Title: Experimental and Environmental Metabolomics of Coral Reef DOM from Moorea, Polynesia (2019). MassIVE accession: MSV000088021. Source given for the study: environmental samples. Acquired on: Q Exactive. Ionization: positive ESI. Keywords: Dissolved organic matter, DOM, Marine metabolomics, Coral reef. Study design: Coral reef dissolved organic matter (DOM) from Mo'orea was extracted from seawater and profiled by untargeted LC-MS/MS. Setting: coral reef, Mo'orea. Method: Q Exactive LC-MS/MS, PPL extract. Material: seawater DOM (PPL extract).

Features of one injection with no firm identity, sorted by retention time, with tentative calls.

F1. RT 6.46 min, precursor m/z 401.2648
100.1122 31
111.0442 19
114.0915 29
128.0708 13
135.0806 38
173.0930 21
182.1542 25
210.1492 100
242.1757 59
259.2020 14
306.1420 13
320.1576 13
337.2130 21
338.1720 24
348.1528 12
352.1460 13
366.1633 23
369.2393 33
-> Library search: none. Tentative formulas, best first: C20H37N2O6+, score 0.40. Mass differences fit CH4O to 369.2393. By mass alone: 135.0806 C9H11O+, 128.0708 C6H10NO2+, 114.0915 C6H12NO+, 111.0442 C6H7O2+, 100.1122 C6H14N+.

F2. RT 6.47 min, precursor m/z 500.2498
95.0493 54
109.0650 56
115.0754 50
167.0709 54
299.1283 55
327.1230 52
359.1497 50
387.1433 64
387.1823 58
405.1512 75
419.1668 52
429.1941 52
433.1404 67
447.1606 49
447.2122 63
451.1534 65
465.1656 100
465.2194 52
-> Ion formula C24H38NO10+; adduct and structure open. This scan alone may not settle the call.
Peak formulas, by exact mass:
95.0493 C6H7O+
109.0650 C7H9O+
115.0754 C6H11O2+
167.0709 C9H11O3+
387.1433 C21H23O7+

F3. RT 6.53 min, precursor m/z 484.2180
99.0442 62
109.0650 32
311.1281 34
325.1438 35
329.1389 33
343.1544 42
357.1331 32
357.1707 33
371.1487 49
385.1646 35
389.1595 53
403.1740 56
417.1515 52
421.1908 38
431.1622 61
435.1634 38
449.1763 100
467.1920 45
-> Likely formula C23H30O10 ([M+NH4]+, ion C23H34NO10+).
Peak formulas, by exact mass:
99.0442 C5H7O2+
109.0650 C7H9O+
325.1438 C20H21O4+
343.1544 C20H23O5+
357.1331 C20H21O6+
357.1707 C21H25O5+
371.1487 C21H23O6+
385.1646 C22H25O6+ (CH9NO4 lost)
389.1595 C21H25O7+ (C2H9NO3 lost)
467.1920 C23H31O10+ (NH3 lost)
